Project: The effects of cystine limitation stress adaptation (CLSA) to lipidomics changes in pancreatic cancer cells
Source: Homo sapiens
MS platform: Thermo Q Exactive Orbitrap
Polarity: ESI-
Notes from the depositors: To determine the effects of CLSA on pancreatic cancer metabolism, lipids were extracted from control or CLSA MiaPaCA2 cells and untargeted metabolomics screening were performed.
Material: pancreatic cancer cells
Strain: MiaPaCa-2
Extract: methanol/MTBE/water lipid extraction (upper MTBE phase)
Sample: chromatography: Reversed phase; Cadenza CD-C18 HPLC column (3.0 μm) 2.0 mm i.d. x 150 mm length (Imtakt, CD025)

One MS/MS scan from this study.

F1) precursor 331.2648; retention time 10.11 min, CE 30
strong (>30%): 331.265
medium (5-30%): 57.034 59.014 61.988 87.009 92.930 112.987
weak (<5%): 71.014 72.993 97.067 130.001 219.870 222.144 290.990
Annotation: Ion formula C22H35O2-; adduct and structure open. The spectrum may be mixed.
